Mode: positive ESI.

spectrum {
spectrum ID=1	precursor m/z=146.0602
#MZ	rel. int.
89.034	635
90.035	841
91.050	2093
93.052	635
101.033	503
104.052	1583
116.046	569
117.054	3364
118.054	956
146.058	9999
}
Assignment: Ion formula C9H8NO+; adduct and structure open. A better scan would help confirm this. Retention 5.1 min.

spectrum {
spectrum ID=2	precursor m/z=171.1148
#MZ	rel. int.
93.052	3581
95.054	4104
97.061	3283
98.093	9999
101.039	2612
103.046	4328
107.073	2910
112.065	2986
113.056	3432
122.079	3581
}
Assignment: Ion formula probably C8H15N2O2+. Another ion of the same compound would help confirm this. Some main peaks are unassigned, so the spectrum may be mixed. Retention 5.1 min.

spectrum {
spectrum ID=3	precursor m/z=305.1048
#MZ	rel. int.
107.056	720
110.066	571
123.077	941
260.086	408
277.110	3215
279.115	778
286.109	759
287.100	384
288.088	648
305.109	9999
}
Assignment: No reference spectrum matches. No formula scored well. Mass differences fit CO to 277.110. Retention 5.2 min.

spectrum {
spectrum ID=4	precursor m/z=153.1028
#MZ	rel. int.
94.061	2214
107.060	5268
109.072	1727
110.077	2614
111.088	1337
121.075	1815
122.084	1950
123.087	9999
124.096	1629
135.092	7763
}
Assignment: Ion formula C8H13N2O+; adduct and structure open. A better scan would help confirm this. Some main peaks are unassigned, so the spectrum may be mixed. Retention 5.2 min.

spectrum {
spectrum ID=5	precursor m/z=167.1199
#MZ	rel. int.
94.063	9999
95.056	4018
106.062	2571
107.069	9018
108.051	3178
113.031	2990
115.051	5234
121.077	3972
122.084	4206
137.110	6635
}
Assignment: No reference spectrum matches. No formula scored well. Mass differences fit C2H6O to 121.077. Retention 5.3 min.

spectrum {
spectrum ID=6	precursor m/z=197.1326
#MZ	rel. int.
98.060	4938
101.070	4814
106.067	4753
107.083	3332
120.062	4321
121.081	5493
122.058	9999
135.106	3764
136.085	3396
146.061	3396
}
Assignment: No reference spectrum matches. No formula scored well. Retention 5.3 min.

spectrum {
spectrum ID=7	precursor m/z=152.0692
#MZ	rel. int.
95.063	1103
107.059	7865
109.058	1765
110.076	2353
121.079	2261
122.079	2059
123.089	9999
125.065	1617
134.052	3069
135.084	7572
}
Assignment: Ion formula probably C8H10NO2+. A better scan would help confirm this. Some main peaks are unassigned, so the spectrum may be mixed. Retention 5.4 min.

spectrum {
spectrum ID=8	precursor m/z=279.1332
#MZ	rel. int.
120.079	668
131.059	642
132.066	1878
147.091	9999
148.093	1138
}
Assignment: [M+H]+ of C14H18N2O4, probably alpha-ribazole, Cc1cc2ncn(C3OC(CO)C(O)C3O)c2cc1C. Likely class: Nucleoside and nucleotide analogues. Retention 5.5 min.
Ranked candidates for C14H18N2O4 [M+H]+: alpha-ribazole, Cc1cc2ncn(C3OC(CO)C(O)C3O)c2cc1C: 0.81; not listed: 0.19
Peaks: 120.079 C8H10N+; 131.059 C8H7N2+; 132.066 C5H10NO3+; 147.091 C9H11N2+

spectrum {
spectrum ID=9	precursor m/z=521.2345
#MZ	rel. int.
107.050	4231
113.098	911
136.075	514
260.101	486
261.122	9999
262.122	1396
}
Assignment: Ion formula probably C28H33N4O6+. A better scan would help confirm this. Retention 5.5 min.
Peaks: 107.050 C7H7O+; 136.075 C8H10NO+; 260.101 C13H14N3O3+; 261.122 C14H17N2O3+; 262.122 C18H16NO+

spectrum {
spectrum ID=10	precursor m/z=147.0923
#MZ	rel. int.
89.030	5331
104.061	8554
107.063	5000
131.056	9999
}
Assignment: Ion formula probably C9H11N2+. Some main peaks are unassigned, so the spectrum may be mixed. Retention 5.5 min.

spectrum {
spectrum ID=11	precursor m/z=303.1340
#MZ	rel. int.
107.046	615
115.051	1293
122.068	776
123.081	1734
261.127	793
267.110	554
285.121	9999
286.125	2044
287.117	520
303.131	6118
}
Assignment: Likely formula C16H18N2O4 ([M+H]+, ion C16H19N2O4+). A better scan would help confirm this. Retention 5.7 min.
Peaks: 107.046 C2H7N2O3+; 115.051 C4H7N2O2+; 123.081 C8H11O+; 267.110 C16H15N2O2+ (loss of 2 H2O); 285.121 C16H17N2O3+ (loss of H2O); 303.131 precursor

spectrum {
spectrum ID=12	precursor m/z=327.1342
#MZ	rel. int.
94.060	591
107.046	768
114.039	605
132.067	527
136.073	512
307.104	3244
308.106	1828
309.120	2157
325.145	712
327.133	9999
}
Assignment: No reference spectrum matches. No formula scored well. Mass differences fit H2O to 309.120. Retention 5.7 min.

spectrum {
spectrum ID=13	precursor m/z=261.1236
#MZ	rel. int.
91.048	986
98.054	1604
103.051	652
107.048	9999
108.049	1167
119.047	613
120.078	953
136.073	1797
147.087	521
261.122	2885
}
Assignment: Ion formula probably C14H17N2O3+. A better scan would help confirm this. Retention 5.8 min.
Ranked candidates for C14H16N2O3 [M+H]+: cyclo(tyrosyl-prolyl), O=C1NC(Cc2ccc(O)cc2)C(=O)N2CCCC12: 0.13; not listed: 0.87
Peaks: 91.048 C2H7N2O2+; 103.051 C3H7N2O2+; 107.048 C7H7O+; 119.047 C8H7O+; 261.122 precursor

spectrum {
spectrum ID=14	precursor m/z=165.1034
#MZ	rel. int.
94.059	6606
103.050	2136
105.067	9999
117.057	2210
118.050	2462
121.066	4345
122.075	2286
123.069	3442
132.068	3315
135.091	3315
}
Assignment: Ion formula probably C9H13N2O+. A better scan would help confirm this. Some main peaks are unassigned, so the spectrum may be mixed. Retention 5.8 min.

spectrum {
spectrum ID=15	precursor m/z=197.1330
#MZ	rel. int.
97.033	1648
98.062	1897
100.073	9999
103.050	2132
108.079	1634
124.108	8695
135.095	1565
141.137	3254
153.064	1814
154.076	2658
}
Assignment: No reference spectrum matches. No formula scored well. Retention 5.8 min.

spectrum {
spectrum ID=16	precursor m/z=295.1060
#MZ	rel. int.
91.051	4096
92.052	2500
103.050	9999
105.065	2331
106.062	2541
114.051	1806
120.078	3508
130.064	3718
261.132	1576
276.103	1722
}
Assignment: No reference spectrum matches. No formula scored well. Retention 5.9 min.

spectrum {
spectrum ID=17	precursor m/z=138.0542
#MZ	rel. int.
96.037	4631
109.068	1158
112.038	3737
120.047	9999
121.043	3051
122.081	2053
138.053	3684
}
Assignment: Ion formula probably C7H8NO2+. A better scan would help confirm this. Retention 5.9 min.

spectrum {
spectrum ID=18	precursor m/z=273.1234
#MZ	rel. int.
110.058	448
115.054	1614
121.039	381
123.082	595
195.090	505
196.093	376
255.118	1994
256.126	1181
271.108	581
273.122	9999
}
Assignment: Ion formula probably C15H17N2O3+. A better scan would help confirm this. Retention 6.0 min.

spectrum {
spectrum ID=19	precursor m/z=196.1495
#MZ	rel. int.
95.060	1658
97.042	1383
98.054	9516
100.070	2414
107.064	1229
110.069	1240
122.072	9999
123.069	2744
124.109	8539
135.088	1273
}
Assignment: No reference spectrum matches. No formula scored well. Retention 6.1 min.

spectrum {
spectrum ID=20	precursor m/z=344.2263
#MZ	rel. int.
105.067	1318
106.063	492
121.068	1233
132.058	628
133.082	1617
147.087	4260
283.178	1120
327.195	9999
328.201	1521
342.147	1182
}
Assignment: Ion formula probably C14H34NO8+. A better scan would help confirm this. Retention 6.2 min.

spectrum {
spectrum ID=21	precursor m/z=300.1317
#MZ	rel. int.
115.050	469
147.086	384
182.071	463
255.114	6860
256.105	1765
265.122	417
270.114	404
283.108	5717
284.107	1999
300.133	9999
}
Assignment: Likely formula C16H17N3O3 ([M+H]+, ion C16H18N3O3+). A better scan would help confirm this. Retention 6.2 min.
Peaks: 115.050 C4H7N2O2+; 182.071 C11H8N3+; 255.114 C15H15N2O2+ (loss of CH3NO); 256.105 C14H14N3O2+ (loss of C2H4O); 283.108 C16H15N2O3+ (loss of NH3); 300.133 precursor

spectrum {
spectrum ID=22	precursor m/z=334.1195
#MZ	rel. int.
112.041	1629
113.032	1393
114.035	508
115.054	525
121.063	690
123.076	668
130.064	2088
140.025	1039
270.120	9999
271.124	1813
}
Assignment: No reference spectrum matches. No formula scored well. Fragments with one fitting formula: 113.032 C4H5N2O2+, 112.041 C5H6NO2+. Retention 6.3 min.

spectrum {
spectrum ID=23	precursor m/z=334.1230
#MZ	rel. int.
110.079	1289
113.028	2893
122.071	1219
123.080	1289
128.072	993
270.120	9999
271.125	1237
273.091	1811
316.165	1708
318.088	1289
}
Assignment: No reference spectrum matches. Ranked ion formulas (unconfirmed): C16H20N3O3S+ (score 0.38, explains 73%). Fragments with one fitting formula: 128.072 C6H10NO2+. Retention 6.4 min.

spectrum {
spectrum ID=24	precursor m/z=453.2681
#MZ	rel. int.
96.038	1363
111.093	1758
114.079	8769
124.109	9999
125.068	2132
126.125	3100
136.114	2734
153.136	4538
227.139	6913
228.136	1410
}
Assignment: The ion at 227.139 would be the monomer if this is a proton-bound dimer. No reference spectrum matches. No formula scored well. Fragments with one fitting formula: 111.093 C6H11N2+. Retention 6.4 min.

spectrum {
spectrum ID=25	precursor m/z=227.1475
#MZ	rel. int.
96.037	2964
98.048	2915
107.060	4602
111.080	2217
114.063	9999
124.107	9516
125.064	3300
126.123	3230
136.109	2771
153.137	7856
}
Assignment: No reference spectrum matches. No formula scored well. Retention 6.4 min.

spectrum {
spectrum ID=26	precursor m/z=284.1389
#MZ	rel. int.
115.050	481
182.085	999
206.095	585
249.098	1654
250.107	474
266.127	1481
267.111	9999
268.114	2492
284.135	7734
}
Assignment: Likely metal adduct ion. Retention 6.4 min.

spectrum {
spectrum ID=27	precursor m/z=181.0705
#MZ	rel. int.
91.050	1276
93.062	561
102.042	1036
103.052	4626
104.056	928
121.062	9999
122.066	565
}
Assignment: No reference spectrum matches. Ranked ion formulas (unconfirmed): C7H9N4O2+ (score 0.14, explains 65%). Retention 6.5 min.

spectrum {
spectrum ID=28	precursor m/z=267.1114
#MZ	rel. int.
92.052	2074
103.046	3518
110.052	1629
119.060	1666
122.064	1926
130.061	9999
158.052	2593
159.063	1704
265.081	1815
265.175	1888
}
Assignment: Ion formula probably C16H15N2O2+. Another ion of the same compound would help confirm this. Some main peaks are unassigned, so the spectrum may be mixed. Retention 6.5 min.

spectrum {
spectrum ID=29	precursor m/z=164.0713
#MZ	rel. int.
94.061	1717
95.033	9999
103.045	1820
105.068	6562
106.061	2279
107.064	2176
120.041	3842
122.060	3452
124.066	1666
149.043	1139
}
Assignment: Ion formula probably C9H10NO2+. Some main peaks are unassigned, so the spectrum may be mixed. Retention 6.6 min.

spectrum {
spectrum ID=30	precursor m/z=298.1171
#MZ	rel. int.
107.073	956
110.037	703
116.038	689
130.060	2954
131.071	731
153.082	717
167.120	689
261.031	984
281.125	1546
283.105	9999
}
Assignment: Ion formula probably C16H16N3O3+. Another ion of the same compound would help confirm this. Retention 6.7 min.

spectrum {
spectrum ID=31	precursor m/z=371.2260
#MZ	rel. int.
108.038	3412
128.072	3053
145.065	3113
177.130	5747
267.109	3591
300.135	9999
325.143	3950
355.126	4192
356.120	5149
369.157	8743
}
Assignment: Ion formula probably C16H35O9+. Another ion of the same compound would help confirm this. Some main peaks are unassigned, so the spectrum may be mixed. Retention 6.7 min.

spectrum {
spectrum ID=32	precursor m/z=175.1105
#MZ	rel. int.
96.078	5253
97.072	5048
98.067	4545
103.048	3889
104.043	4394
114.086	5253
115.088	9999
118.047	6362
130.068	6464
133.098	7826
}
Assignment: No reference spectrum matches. No formula scored well. Mass differences fit C2H2O to 133.098, C2H4O2 to 115.088. Fragments with one fitting formula: 115.088 C5H11N2O+. Retention 6.7 min.

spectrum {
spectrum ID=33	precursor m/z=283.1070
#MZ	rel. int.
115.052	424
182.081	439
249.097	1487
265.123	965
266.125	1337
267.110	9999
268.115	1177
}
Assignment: Ion formula probably C14H16N2NaO3+. Another ion of the same compound would help confirm this. Retention 6.8 min.

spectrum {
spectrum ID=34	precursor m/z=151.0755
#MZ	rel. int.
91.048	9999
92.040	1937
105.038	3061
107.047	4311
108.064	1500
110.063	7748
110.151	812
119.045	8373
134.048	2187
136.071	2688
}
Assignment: Ion formula probably C9H11O2+. A better scan would help confirm this. Some main peaks are unassigned, so the spectrum may be mixed. Retention 6.8 min.

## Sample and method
Source: Bacteria (unidentified marine isolate)
Acquired on: micrOTOF-Q II
Preparation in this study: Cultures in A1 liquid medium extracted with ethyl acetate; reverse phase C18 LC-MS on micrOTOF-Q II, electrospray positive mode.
Extract: ethyl acetate
Material: bacterial culture extract
Medium: A1 liquid medium
Insecticidal activity class: C
Method: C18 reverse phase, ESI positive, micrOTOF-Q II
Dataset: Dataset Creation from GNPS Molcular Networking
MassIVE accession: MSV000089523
